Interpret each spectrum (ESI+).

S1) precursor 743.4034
vs (over 50%): 743.4028 [precursor]; 89.0596 [C4H9O2+]
s (15 to 50%): 81.0335 [C5H5O+]; 79.0542 [C6H7+]; 83.0492 [C5H7O+]; 133.0859; 91.0542 [C7H7+]; 105.0698 [C8H9+]; 95.0491 [C6H7O+]; 81.0699 [C6H9+]
Assignment: Likely formula C32H64O17 ([M+Na]+, ion C32H64NaO17+). Class: Organooxygen compounds. Another ion of the same compound would help confirm this. (p = 0.89). RT = 213 s

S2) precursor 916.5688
vs (over 50%): 89.0597 [C4H9O2+ from *CCOCCO]; 133.0858
s (15 to 50%): 87.0441 [C4H7O2+]
m (4 to 15%): 177.1120 [C8H17O4+ from *CCOCCOCCOCCO]; 131.0703 [C6H11O3+]
w (up to 4%): 175.0963; 447.3466; 73.0650; 117.0909; 103.0389
Assignment: [M+NH4]+ of C40H82O21, probably OCCOCCOCCOCCOCCOCCOCCOCCOCCOCCOCCOCCOCCOCCOCCOCCOCCOCCOCCOCCO. Class: Organooxygen compounds. (p = 0.77). RT = 210 s.
Structure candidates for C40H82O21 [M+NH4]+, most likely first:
  OCCOCCOCCOCCOCCOCCOCCOCCOCCOCCOCCOCCOCCOCCOCCOCCOCCOCCOCCOCCO (77%)
  other (23%)

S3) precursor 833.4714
vs (over 50%): 833.4711 [precursor]
s (15 to 50%): 81.0336 [C5H5O+]
m (4 to 15%): 89.0598 [C4H9O2+]; 79.0542 [C6H7+]; 81.0698 [C6H9+]; 83.0493 [C5H7O+]; 93.0700 [C7H9+]; 95.0492 [C6H7O+]
w (up to 4%): 107.0493 [C7H7O+]; 131.0856 [C10H11+]
Assignment: Tentatively OCCOCCOCCOCCOCCOCCOCCOCCOCCOCCOCCOCCOCCOCCOCCOCCOCCOCCO (C36H74O19, [M+Na]+). Class: Organooxygen compounds. Another ion of the same compound would help confirm this. (p = 0.64). RT = 203 s

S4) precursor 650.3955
vs (over 50%): 87.0440 [C4H7O2+]
s (15 to 50%): 89.0596 [C4H9O2+]
m (4 to 15%): 133.0857; 131.0701 [C6H11O3+]
w (up to 4%): 177.1119; 219.1225
Assignment: [M+NH4]+ of C28H56O15, probably CC(=O)OCCOCCOCCOCCOCCOCCOCCOCCOCCOCCOCCOCCOCCO. (p = 0.75). RT = 204 s.
Structure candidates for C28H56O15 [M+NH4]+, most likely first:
  CC(=O)OCCOCCOCCOCCOCCOCCOCCOCCOCCOCCOCCOCCOCCO (75%)
  other (25%)

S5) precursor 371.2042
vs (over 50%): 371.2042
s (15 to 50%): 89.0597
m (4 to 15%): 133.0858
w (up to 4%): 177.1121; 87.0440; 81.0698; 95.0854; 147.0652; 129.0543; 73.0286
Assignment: Tentative composition C22H28NO4+. What was isolated is the M+1 isotope of that ion. (p = 0.73). RT = 240 s

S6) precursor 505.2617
vs (over 50%): 505.2615 [precursor]; 89.0597 [C4H9O2+]
s (15 to 50%): 133.0858; 87.0441 [C4H7O2+]
m (4 to 15%): 161.1325 [C12H17+]; 177.1122 [C8H17O4+]; 385.2187 [C18H34NaO7+]; 73.0285 [C3H5O2+]; 445.2401 [C20H38NaO9+ (C2H4O2 lost)]; 103.0389 [C4H7O3+]
Assignment: Likely formula C22H42O11 ([M+Na]+, ion C22H42NaO11+). Another ion of the same compound would help confirm this. (p = 0.90). RT = 221 s

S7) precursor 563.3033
vs (over 50%): 563.3033 [precursor]
s (15 to 50%): 89.0596 [C4H9O2+]; 133.0857
m (4 to 15%): 177.1119 [C8H17O4+]; 87.0440 [C4H7O2+]; 73.0286 [C3H5O2+]
w (up to 4%): 102.0674; 166.0897; 73.0650 [C4H9O+]; 80.0544
Assignment: Likely formula C25H48O12 ([M+Na]+, ion C25H48NaO12+). Another ion of the same compound would help confirm this. (p = 0.80). RT = 241 s

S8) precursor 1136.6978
vs (over 50%): 89.0596 [C4H9O2+]; 133.0858
s (15 to 50%): 87.0440 [C4H7O2+]
m (4 to 15%): 177.1124 [C8H17O4+]; 131.0701 [C6H11O3+]; 81.0335 [C5H5O+]; 175.0961 [C8H15O4+]
w (up to 4%): 117.0907; 447.3443; 113.0596
Assignment: Tentatively OCCOCCOCCOCCOCCOCCOCCOCCOCCOCCOCCOCCOCCOCCOCCOCCOCCOCCOCCOCCOCCOCCOCCOCCOCCO (C50H102O26, [M+NH4]+). (p = 0.66). RT = 223 s.
Structure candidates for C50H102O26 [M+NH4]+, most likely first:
  OCCOCCOCCOCCOCCOCCOCCOCCOCCOCCOCCOCCOCCOCCOCCOCCOCCOCCOCCOCCOCCOCCOCCOCCOCCO (66%)
  other (34%)

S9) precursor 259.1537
vs (over 50%): 259.1538 [precursor]; 215.1278 [C11H19O4+ (C2H4O lost)]
s (15 to 50%): 235.9508; 236.9477; 97.1011 [C7H13+]; 125.0960 [C8H13O+]
m (4 to 15%): 55.0547 [C4H7+]; 107.0854 [C8H11+]; 234.9513; 67.0546 [C5H7+]
Assignment: Likely formula C13H22O5 ([M+H]+, ion C13H23O5+). (p = 0.74). RT = 210 s.
Structure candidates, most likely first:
  1,4,7-trioxacyclohexadecane-8,16-dione, O=C1CCCCCCCC(=O)OCCOCCO1 as [M+H]+ (37%)
  bis(2-hydroxyethyl) nonanedioate, O=C(CCCCCCCC(=O)OCCO)OCCO as [M+H-H2O]+ (6%)
  other (57%)

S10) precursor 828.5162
vs (over 50%): 89.0596 [C4H9O2+ from *CCOCCO]; 133.0858
s (15 to 50%): 87.0440 [C4H7O2+]
m (4 to 15%): 177.1120 [C8H17O4+ from *CCOCCOCCOCCO]; 131.0702 [C6H11O3+]
w (up to 4%): 175.0962; 73.0650
Assignment: [M+NH4]+ of C36H74O19, probably OCCOCCOCCOCCOCCOCCOCCOCCOCCOCCOCCOCCOCCOCCOCCOCCOCCOCCO. Class: Organooxygen compounds. (p = 0.70). RT = 203 s.
Structure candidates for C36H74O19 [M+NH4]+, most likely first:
  OCCOCCOCCOCCOCCOCCOCCOCCOCCOCCOCCOCCOCCOCCOCCOCCOCCOCCO (70%)
  other (30%)

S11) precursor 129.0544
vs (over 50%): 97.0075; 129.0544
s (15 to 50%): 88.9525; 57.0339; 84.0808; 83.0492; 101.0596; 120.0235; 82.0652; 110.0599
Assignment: Mass differences fit CO to 101.0596, CH2O2 to 83.0492. By mass alone: 101.0596 C5H9O2+, 83.0492 C5H7O+, 57.0339 C3H5O+. No formula scored well. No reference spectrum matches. RT = 208 s

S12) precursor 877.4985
vs (over 50%): 877.4977 [precursor]; 81.0335 [C5H5O+]
s (15 to 50%): 95.0490 [C6H7O+]; 79.0545 [C6H7+]; 91.0541 [C7H7+]; 89.0595 [C4H9O2+]; 131.0854 [C10H11+]; 83.0492 [C5H7O+]; 81.0699 [C6H9+]; 105.0698 [C8H9+]
Assignment: Tentatively OCCOCCOCCOCCOCCOCCOCCOCCOCCOCCOCCOCCOCCOCCOCCOCCOCCOCCOCCO (C38H78O20, [M+Na]+). Another ion of the same compound would help confirm this. (p = 0.68). RT = 206 s

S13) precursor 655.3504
vs (over 50%): 655.3508 [precursor]
s (15 to 50%): 89.0596 [C4H9O2+]
m (4 to 15%): 133.0858
w (up to 4%): 109.0047; 87.0441 [C4H7O2+]; 135.0204; 153.0313; 187.1323 [C10H19O3+]; 179.0467; 595.3303 [C26H52NaO13+ (C2H4O2 lost)]
Assignment: Likely formula C28H56O15 ([M+Na]+, ion C28H56NaO15+). Another ion of the same compound would help confirm this. (p = 0.84). RT = 205 s

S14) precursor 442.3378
vs (over 50%): 59.0496 [C3H7O+]
s (15 to 50%): 117.0910 [C6H13O2+]; 353.2476; 371.2581
m (4 to 15%): 175.1329 [C9H19O3+]; 335.2364; 57.0339 [C3H5O+]; 233.1745 [C12H25O4+]; 354.2511
w (up to 4%): 159.1169
Assignment: Tentative composition C21H48NO8+. Another ion of the same compound would help confirm this. (p = 0.83). RT = 250 s

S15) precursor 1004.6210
vs (over 50%): 89.0596 [C4H9O2+ from *CCOCCO]; 133.0858
s (15 to 50%): 87.0440 [C4H7O2+]
m (4 to 15%): 177.1122 [C8H17O4+ from *CCOCCOCCOCCO]; 131.0702 [C6H11O3+]; 175.0965 [C8H15O4+]; 447.3470 [C28H47O4+]
w (up to 4%): 81.0334; 73.0650; 103.0387
Assignment: [M+NH4]+ of C44H90O23, probably OCCOCCOCCOCCOCCOCCOCCOCCOCCOCCOCCOCCOCCOCCOCCOCCOCCOCCOCCOCCOCCOCCO. Class: Organooxygen compounds. (p = 0.74). RT = 216 s.
Structure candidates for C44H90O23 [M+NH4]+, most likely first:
  OCCOCCOCCOCCOCCOCCOCCOCCOCCOCCOCCOCCOCCOCCOCCOCCOCCOCCOCCOCCOCCOCCO (74%)
  other (26%)

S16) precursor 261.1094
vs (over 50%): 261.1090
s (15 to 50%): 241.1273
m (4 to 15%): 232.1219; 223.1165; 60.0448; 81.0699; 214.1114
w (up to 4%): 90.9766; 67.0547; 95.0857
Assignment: Tentative composition C13H18NaO4+. Another ion of the same compound would help confirm this. RT = 250 s

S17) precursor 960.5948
vs (over 50%): 89.0597 [C4H9O2+ from *CCOCCO]; 133.0858
s (15 to 50%): 87.0440 [C4H7O2+]
m (4 to 15%): 177.1120 [C8H17O4+ from *CCOCCOCCOCCO]; 131.0703 [C6H11O3+]; 447.3463 [C28H47O4+]
w (up to 4%): 175.0965; 73.0650; 107.0702; 117.0908
Assignment: [M+NH4]+ of C42H86O22, probably OCCOCCOCCOCCOCCOCCOCCOCCOCCOCCOCCOCCOCCOCCOCCOCCOCCOCCOCCOCCOCCO. A better scan would help confirm this. (p = 0.71). RT = 213 s.
Structure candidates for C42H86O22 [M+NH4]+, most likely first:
  OCCOCCOCCOCCOCCOCCOCCOCCOCCOCCOCCOCCOCCOCCOCCOCCOCCOCCOCCOCCOCCO (71%)
  other (29%)

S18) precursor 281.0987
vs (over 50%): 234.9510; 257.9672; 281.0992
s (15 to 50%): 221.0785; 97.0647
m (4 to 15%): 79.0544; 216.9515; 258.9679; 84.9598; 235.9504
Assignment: Tentative composition C12H18NaO6+. A better scan would help confirm this. Some main peaks are unassigned, so the spectrum may be mixed. RT = 235 s

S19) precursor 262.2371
vs (over 50%): 262.2371 [precursor]; 200.2006 [C12H26NO+ from *CCN(CCO)CCCCCCCC]
m (4 to 15%): 88.0756 [C4H10NO+]; 102.0912 [C5H12NO+]; 70.0653 [C4H8N+]; 244.2267 [C14H30NO2+ (H2O lost)]
w (up to 4%): 201.2039; 57.0702; 71.0857
Assignment: [M+H]+ of C14H31NO3, probably 2-[2-(2-hydroxyethoxy)ethyl-octylamino]ethanol, CCCCCCCCN(CCO)CCOCCO. Class: Organonitrogen compounds. (p = 0.70). RT = 220 s.
Structure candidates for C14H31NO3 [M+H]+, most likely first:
  2-[2-(2-hydroxyethoxy)ethyl-octylamino]ethanol, CCCCCCCCN(CCO)CCOCCO (70%)
  other (30%)

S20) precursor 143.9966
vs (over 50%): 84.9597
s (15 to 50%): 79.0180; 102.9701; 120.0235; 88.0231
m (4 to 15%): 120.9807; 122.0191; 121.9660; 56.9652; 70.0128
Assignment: Reads as inorganic or metal-containing ion. A better scan would help confirm this. (p = 0.78). RT = 227 s

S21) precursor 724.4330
vs (over 50%): 89.0597 [C4H9O2+]; 73.0286 [C3H5O2+]; 117.0545 [C5H9O3+]; 133.0858
s (15 to 50%): 87.0441 [C4H7O2+]; 59.0495 [C3H7O+]
m (4 to 15%): 177.1120 [C8H17O4+]; 161.0807 [C7H13O4+]; 205.1074 [C9H17O5+]; 131.0705 [C6H11O3+]
Assignment: Likely formula C31H62O17 ([M+NH4]+, ion C31H66NO17+). Class: Carboxylic acids and derivatives. (p = 0.81). RT = 208 s.
Structure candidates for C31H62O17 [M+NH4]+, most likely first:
  O=C(O)CCOCCOCCOCCOCCOCCOCCOCCOCCOCCOCCOCCOCCOCCOCCO (15%)
  O=COCCOCCOCCOCCOCCOCCOCCOCCOCCOCCOCCOCCOCCOCCOCCO (in silico) (10%)
  COC(=O)COCCOCCOCCOCCOCCOCCOCCOCCOCCOCCOCCOCCOCCOCCO (8%)
  other (67%)

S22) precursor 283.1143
vs (over 50%): 283.1147 [precursor]; 89.0596 [C4H9O2+]
s (15 to 50%): 223.0940 [C10H16NaO4+ (C2H4O2 lost)]; 133.0858
m (4 to 15%): 81.0701 [C6H9+]; 57.0703 [C4H9+]; 95.0854 [C7H11+]; 163.0733 [C8H12NaO2+]; 177.1120 [C8H17O4+]
w (up to 4%): 71.0857 [C5H11+]
Assignment: Likely formula C12H20O6 ([M+Na]+, ion C12H20NaO6+). (p = 0.88). RT = 221 s

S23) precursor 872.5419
vs (over 50%): 89.0597 [C4H9O2+ from *CCOCCO]; 133.0858
s (15 to 50%): 87.0441 [C4H7O2+]
m (4 to 15%): 177.1120 [C8H17O4+ from *CCOCCOCCOCCO]; 131.0702 [C6H11O3+]
w (up to 4%): 175.0964; 73.0650; 117.0908; 447.3466
Assignment: [M+NH4]+ of C38H78O20, probably OCCOCCOCCOCCOCCOCCOCCOCCOCCOCCOCCOCCOCCOCCOCCOCCOCCOCCOCCO. Class: Organooxygen compounds. (p = 0.73). RT = 206 s.
Structure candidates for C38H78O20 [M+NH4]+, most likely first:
  OCCOCCOCCOCCOCCOCCOCCOCCOCCOCCOCCOCCOCCOCCOCCOCCOCCOCCOCCO (73%)
  other (27%)

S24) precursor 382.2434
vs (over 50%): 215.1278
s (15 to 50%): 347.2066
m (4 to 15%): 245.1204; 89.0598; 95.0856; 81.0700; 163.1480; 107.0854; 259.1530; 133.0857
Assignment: Mass differences fit H2O + NH3 to 347.2066. By mass alone: 163.1480 C12H19+, 107.0854 C8H11+, 95.0856 C7H11+, 89.0598 C4H9O2+, 81.0700 C6H9+. No formula scored well. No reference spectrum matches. RT = 226 s

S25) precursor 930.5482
vs (over 50%): 89.0597 [C4H9O2+]; 103.0389 [C4H7O3+]; 133.0859
s (15 to 50%): 87.0441 [C4H7O2+]
m (4 to 15%): 177.1121 [C8H17O4+]; 131.0703 [C6H11O3+]; 81.0336 [C5H5O+]; 147.0654 [C6H11O4+]; 79.0544 [C6H7+]; 81.0699 [C6H9+]
Assignment: Tentative composition C42H76N9O14+. Another ion of the same compound would help confirm this. (p = 0.62). RT = 212 s

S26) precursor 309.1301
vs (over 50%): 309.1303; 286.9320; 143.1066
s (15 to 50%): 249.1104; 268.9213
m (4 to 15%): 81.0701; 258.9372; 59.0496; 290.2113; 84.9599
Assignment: Composition C14H22NaO6+; not identified further. A better scan would help confirm this. RT = 246 s

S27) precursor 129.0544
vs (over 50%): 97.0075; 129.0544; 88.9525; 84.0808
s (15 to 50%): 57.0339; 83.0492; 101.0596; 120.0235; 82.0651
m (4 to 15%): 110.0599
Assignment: Mass differences fit CO to 101.0596, CH2O2 to 83.0492. By mass alone: 101.0596 C5H9O2+, 83.0492 C5H7O+, 57.0339 C3H5O+. No formula scored well. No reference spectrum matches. RT = 243 s

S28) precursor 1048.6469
vs (over 50%): 89.0596 [C4H9O2+]; 133.0858
s (15 to 50%): 87.0440 [C4H7O2+]
m (4 to 15%): 177.1119 [C8H17O4+]; 131.0701 [C6H11O3+]; 447.3461 [C28H47O4+]
w (up to 4%): 175.0963; 117.0909; 73.0650; 107.0703
Assignment: Tentatively OCCOCCOCCOCCOCCOCCOCCOCCOCCOCCOCCOCCOCCOCCOCCOCCOCCOCCOCCOCCOCCOCCOCCO (C46H94O24, [M+NH4]+). A better scan would help confirm this. (p = 0.61). RT = 218 s.
Structure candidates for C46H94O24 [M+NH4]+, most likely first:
  OCCOCCOCCOCCOCCOCCOCCOCCOCCOCCOCCOCCOCCOCCOCCOCCOCCOCCOCCOCCOCCOCCOCCO (61%)
  other (39%)

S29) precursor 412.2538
vs (over 50%): 201.1120 [C10H17O4+]
s (15 to 50%): 133.1011; 215.0734; 105.0699 [C8H9+]; 245.1383
m (4 to 15%): 89.0597 [C4H9O2+]; 91.0542 [C7H7+]; 377.2161 [C18H33O8+ (H2O + NH3 lost)]; 133.0863; 289.1646
Assignment: Likely formula C18H34O9 ([M+NH4]+, ion C18H38NO9+). (p = 0.82). RT = 211 s.
Structure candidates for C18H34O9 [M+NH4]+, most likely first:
  O=C(O)CCCCCCC(=O)OCCOCCOCCOCCOCCO (in silico) (15%)
  other (85%)

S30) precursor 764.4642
vs (over 50%): 201.1119 [C10H17O4+]; 89.0597 [C4H9O2+]
s (15 to 50%): 133.0858; 245.1379 [C12H21O5+]
m (4 to 15%): 289.1634 [C14H25O6+]; 87.0441 [C4H7O2+]; 81.0335 [C5H5O+]; 83.0856 [C6H11+]; 79.0543 [C6H7+]; 177.1119 [C8H17O4+]
Assignment: Likely formula C34H66O17 ([M+NH4]+, ion C34H70NO17+). (p = 0.80). RT = 240 s.
Structure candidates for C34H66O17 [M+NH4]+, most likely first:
  O=C(O)CCCCCCC(=O)OCCOCCOCCOCCOCCOCCOCCOCCOCCOCCOCCOCCOCCO (in silico) (15%)
  other (85%)

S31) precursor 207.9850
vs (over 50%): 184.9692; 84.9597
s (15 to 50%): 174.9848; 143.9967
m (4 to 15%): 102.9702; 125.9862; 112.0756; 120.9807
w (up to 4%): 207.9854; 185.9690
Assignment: Reads as inorganic or metal-containing ion. (p = 0.80). RT = 212 s

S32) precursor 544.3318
vs (over 50%): 201.1118 [C10H17O4+]
s (15 to 50%): 245.1379 [C12H21O5+]; 89.0596 [C4H9O2+]
m (4 to 15%): 289.1636 [C14H25O6+]; 133.0858; 83.0855 [C6H11+]; 183.1014 [C10H15O3+]; 202.1152; 333.1901
w (up to 4%): 111.0803
Assignment: Tentatively O=C(CCCCCCC(=O)OCCOCCOCCOCCO)OCCOCCOCCOCCO (C24H46O12, [M+NH4]+). (p = 0.62). RT = 224 s.
Structure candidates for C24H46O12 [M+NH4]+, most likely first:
  O=C(CCCCCCC(=O)OCCOCCOCCOCCO)OCCOCCOCCOCCO (62%)
  other (38%)

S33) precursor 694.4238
vs (over 50%): 89.0596 [C4H9O2+]; 87.0440 [C4H7O2+]; 133.0858
s (15 to 50%): 73.0286 [C3H5O2+]; 71.0494 [C4H7O+]
m (4 to 15%): 103.0389 [C4H7O3+]; 177.1120 [C8H17O4+]; 131.0700 [C6H11O3+]; 117.0545 [C5H9O3+]; 59.0495 [C3H7O+]
Assignment: Tentative composition C30H64NO16+. (p = 0.57). RT = 205 s.
Structure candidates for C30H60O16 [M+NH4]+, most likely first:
  OCCOCCOCCOCCOCCOCCOCCOC=COCCOCCOCCOCCOCCOCCOCCO (in silico) (12%)
  other (88%)

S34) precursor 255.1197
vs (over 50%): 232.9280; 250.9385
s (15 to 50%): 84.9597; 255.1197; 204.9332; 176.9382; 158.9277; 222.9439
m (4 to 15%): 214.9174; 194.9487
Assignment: Reads as inorganic or metal-containing ion. (p = 0.80). RT = 209 s

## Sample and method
Source: Homo sapiens
MS platform: Q Exactive
Study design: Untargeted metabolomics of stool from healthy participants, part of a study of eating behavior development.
Material: stool
Extract: ethanol-water (9:1)
Method: C18 RP-UHPLC, Q Exactive, positive mode
Clinical group: healthy
Title: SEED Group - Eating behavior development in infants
